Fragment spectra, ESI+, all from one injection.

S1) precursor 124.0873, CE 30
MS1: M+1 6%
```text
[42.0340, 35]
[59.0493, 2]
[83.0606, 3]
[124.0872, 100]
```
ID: [M+H]+ of C6H9N3; best candidate, uncertain: 3,3'-Iminobispropanenitrile, N#CCCNCCC#N. Likely class: Organonitrogen compounds. It comes off at 5.2 min.
Structure candidates for C6H9N3 [M+H]+, most likely first: 3,3'-Iminobispropanenitrile, N#CCCNCCC#N (0.63); something else (0.37)
Assigned peaks: 42.0340 = C2H4N+; 83.0606 = C4H7N2+; 124.0872 = precursor

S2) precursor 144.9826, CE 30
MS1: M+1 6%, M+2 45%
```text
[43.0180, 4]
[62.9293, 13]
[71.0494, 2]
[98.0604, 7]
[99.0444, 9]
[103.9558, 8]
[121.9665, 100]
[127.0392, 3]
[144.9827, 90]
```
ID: Reads as inorganic or metal-containing ion. It comes off at 5.2 min.

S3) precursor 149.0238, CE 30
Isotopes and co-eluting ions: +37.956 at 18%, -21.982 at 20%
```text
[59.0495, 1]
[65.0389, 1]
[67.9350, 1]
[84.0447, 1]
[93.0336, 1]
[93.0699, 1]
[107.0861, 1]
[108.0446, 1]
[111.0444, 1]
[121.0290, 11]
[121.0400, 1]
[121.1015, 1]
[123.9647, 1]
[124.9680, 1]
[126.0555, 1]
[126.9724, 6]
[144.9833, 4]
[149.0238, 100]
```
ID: The ion is C8H5O3+. It comes off at 5.2 min.

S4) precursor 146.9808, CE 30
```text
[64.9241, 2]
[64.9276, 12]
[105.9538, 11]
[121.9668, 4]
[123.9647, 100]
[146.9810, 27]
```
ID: Reads as inorganic or metal-containing ion. It comes off at 5.2 min.

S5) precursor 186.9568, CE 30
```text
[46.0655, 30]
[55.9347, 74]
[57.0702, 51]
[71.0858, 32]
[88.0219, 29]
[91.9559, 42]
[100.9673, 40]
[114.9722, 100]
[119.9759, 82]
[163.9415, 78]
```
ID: Reads as inorganic or metal-containing ion. It comes off at 5.2 min.

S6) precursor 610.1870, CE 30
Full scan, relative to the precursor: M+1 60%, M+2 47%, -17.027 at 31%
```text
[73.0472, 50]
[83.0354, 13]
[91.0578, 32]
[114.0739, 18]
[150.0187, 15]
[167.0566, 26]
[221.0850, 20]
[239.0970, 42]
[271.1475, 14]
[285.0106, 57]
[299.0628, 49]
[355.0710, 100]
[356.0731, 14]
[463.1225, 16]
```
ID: Reads as siloxane background ion. It comes off at 5.2 min.

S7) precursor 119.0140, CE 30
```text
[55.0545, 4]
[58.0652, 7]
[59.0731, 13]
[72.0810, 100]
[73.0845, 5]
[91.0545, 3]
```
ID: Not annotated. It comes off at 5.2 min.

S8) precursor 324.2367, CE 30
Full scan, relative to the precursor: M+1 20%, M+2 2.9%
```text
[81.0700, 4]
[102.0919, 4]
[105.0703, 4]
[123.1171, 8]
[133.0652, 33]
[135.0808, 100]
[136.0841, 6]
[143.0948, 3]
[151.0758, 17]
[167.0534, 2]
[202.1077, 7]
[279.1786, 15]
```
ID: Neutral losses: C2H7N to 279.1786. Ranked ion formulas (unconfirmed): C19H34NOS+ (69% of fragment height). The first would be C19H33NOS as [M+H]+. Assuming C19H34NOS+: fragment formulas: 279.1786 C17H27OS+, 135.0808 C9H11O+, 133.0652 C9H9O+, 123.1171 C9H15+, 102.0919 C5H12NO+. It comes off at 5.2 min.

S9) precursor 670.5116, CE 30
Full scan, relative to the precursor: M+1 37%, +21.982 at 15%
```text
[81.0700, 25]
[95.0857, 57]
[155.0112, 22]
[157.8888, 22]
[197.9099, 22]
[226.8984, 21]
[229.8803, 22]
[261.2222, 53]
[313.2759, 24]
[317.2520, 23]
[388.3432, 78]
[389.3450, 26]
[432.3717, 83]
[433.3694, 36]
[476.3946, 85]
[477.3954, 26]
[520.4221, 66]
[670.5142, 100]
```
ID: By mass alone: 95.0857 C7H11+, 81.0700 C6H9+. It comes off at 5.2 min.

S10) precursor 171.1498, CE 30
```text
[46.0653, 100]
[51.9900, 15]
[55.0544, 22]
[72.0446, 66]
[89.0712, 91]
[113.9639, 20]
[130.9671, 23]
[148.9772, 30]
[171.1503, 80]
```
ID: [M+H]+ of C9H18N2O, probably 3-Cyclohexyl-1,1-dimethylurea, CN(C)C(=O)NC1CCCCC1. Likely class: Organic carbonic acids and derivatives. It comes off at 5.2 min.
Structure candidates for C9H18N2O [M+H]+, most likely first: 3-Cyclohexyl-1,1-dimethylurea, CN(C)C(=O)NC1CCCCC1 (0.88); something else (0.12)
Assigned peaks: 46.0653 = C2H8N+; 55.0544 = C4H7+; 72.0446 = C3H6NO+; 89.0712 = C3H9N2O+; 171.1503 = precursor

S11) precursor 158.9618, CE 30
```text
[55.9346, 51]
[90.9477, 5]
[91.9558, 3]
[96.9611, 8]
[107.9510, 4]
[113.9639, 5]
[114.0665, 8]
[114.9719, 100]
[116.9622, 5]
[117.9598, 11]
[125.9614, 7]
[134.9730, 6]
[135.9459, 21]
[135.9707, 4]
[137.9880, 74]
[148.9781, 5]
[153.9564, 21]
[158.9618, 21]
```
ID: Reads as inorganic or metal-containing ion. It comes off at 5.2 min.

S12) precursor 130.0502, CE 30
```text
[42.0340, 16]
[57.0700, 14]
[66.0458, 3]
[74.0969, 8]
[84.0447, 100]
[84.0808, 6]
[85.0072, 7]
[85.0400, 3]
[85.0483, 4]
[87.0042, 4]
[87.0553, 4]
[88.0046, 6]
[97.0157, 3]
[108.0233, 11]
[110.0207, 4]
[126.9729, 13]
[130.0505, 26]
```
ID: [M+H]+ of C5H7NO3, probably Pyroglutamic acid, O=C1CCC(C(=O)O)N1. Likely class: Carboxylic acids and derivatives. The spectrum may be mixed. It comes off at 5.3 min.
Structure candidates for C5H7NO3 [M+H]+, most likely first: Pyroglutamic acid, O=C1CCC(C(=O)O)N1 (0.73); something else (0.27)
Assigned peaks: 42.0340 = C2H4N+; 84.0447 = C4H6NO+; 130.0505 = precursor

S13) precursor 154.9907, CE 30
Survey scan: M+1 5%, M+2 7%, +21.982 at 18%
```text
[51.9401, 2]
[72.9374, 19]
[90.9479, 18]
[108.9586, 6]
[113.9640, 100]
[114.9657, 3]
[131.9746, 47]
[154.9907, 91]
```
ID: Reads as inorganic or metal-containing ion. It comes off at 5.3 min.

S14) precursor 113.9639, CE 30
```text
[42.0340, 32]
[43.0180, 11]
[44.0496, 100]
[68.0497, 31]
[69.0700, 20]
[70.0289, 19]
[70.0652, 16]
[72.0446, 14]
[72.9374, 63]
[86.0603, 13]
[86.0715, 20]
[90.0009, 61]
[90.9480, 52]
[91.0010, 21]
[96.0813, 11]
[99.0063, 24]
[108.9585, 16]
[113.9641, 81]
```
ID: Probably not a sample metabolite as such: iron adduct ion, FeC2H4NO+. It comes off at 5.3 min.

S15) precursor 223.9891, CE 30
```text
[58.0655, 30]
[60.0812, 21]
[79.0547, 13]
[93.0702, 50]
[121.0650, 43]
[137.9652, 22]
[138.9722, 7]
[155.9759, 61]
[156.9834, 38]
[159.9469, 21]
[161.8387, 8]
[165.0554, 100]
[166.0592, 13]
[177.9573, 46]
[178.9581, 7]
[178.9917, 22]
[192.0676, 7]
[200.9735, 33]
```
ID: Not annotated. It comes off at 5.3 min.

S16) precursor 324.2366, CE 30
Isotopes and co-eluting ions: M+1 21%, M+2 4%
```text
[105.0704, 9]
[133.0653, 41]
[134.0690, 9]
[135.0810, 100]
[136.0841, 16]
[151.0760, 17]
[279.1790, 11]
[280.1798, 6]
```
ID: Neutral losses: C2H7N to 279.1790. Ranked ion formulas (unconfirmed): C19H34NOS+ (62% of fragment height). The first would be C19H33NOS as [M+H]+. Assuming C19H34NOS+: fragment formulas: 279.1790 C17H27OS+, 135.0810 C9H11O+, 133.0653 C9H9O+, 105.0704 C8H9+. It comes off at 5.3 min.

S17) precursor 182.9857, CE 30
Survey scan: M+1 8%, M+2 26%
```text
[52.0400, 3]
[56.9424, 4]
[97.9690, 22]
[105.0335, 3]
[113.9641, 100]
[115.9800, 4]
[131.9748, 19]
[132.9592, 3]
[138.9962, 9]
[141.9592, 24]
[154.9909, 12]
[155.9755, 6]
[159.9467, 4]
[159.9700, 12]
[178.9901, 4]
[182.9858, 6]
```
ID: Reads as inorganic or metal-containing ion. It comes off at 5.3 min.

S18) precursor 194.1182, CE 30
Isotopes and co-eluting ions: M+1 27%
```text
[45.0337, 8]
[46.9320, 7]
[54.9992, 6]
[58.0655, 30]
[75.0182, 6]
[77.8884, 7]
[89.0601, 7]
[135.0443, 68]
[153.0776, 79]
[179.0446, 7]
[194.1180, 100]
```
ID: Likely formula C11H16NO2 ([M]+, ion C11H16NO2+). It comes off at 5.3 min.
Structure candidates for C11H16NO2 [M]+, most likely first: (3-carboxyphenyl)methyl-trimethylazanium, C[N+](C)(C)Cc1cccc(C(=O)O)c1 (0.22); (4-carboxyphenyl)methyl-trimethylazanium, C[N+](C)(C)Cc1ccc(C(=O)O)cc1 (0.22); something else (0.56)
Assigned peaks: 45.0337 = C2H5O+; 58.0655 = C3H8N+; 135.0443 = C8H7O2+; 194.1180 = precursor

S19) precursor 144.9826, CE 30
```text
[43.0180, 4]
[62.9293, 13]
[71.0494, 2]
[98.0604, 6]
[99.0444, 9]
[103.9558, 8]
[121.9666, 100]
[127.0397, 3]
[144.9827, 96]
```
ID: Reads as inorganic or metal-containing ion. It comes off at 5.3 min.

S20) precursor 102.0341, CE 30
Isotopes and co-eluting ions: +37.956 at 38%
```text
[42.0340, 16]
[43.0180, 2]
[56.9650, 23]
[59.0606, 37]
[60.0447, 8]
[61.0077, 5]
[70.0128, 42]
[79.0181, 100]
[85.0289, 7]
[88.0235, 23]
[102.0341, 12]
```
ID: No confident match or formula. It comes off at 5.3 min.

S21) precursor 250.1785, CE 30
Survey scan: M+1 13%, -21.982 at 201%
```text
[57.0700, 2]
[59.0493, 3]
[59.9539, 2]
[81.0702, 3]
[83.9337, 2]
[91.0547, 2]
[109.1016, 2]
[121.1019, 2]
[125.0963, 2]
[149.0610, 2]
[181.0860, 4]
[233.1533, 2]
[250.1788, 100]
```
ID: The ion is C13H25NNaO2+. Likely class: Fatty Acyls. This ion alone may not settle the call. It comes off at 5.3 min.
Assigned peaks: 57.0700 = C4H9+; 59.0493 = C3H7O+; 81.0702 = C6H9+; 91.0547 = C7H7+; 109.1016 = C8H13+; 121.1019 = C9H13+; 125.0963 = C8H13O+; 250.1788 = precursor

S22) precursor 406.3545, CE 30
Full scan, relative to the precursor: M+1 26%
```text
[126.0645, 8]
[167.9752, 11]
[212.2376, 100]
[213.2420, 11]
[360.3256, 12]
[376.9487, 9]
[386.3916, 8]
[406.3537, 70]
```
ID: Tentatively CCCCCCCCCCCCN(CCOCCO)CCOCCOCCO or a related isomer (C22H47NO5, [M+H]+). This scan alone may not settle the call. It comes off at 5.3 min.
Structure candidates for C22H47NO5 [M+H]+, most likely first: CCCCCCCCCCCCN(CCOCCO)CCOCCOCCO (0.61); something else (0.39)
Assigned peaks: 212.2376 = C14H30N+; 406.3537 = precursor

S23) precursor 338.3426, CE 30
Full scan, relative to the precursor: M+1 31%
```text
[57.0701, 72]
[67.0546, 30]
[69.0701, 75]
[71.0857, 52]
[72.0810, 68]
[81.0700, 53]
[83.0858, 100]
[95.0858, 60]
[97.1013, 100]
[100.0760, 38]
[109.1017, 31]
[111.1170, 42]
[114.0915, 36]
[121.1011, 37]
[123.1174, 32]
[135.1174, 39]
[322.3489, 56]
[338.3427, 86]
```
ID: Likely formula C22H43NO ([M+H]+, ion C22H44NO+). Likely class: Fatty Acyls. It comes off at 5.3 min.
Assigned peaks: 57.0701 = C4H9+; 67.0546 = C5H7+; 69.0701 = C5H9+; 71.0857 = C5H11+; 72.0810 = C4H10N+; 81.0700 = C6H9+; 83.0858 = C6H11+; 95.0858 = C7H11+; 97.1013 = C7H13+; 100.0760 = C5H10NO+; 109.1017 = C8H13+; 111.1170 = C8H15+; 114.0915 = C6H12NO+; 121.1011 = C9H13+; 123.1174 = C9H15+; 135.1174 = C10H15+; 338.3427 = precursor

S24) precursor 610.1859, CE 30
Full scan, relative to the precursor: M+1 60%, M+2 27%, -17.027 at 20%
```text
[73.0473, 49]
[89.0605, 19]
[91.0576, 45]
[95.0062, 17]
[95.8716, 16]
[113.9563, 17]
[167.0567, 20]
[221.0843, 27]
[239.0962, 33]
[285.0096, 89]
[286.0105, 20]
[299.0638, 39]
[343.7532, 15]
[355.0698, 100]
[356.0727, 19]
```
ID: Reads as siloxane background ion. This scan alone may not settle the call. It comes off at 5.3 min.

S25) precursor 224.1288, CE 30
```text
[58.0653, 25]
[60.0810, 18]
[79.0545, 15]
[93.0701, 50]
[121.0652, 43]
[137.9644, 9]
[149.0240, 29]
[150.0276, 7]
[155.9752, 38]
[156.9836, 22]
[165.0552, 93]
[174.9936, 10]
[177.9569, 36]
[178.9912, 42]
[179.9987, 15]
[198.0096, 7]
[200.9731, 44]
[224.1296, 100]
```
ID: Ion formula probably C12H18NO3+. The spectrum may be mixed. It comes off at 5.3 min.
Assigned peaks: 58.0653 = C3H8N+; 60.0810 = C3H10N+; 79.0545 = C6H7+; 93.0701 = C7H9+; 121.0652 = C8H9O+; 165.0552 = C9H9O3+; 224.1296 = precursor

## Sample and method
Mass spectrometer: Thermo Orbitrap Exploris 120
Sample: strain: isolate FR1; material: sterilized milk culture; treatment: thermophilic isolate inoculated, 55 C for 48 hours; method: positive ion mode; group: thermophile; chromatography: Reversed phase; ACQUITY UPLC HSS T3 (150 x 2.1mm,1.8um)
Title: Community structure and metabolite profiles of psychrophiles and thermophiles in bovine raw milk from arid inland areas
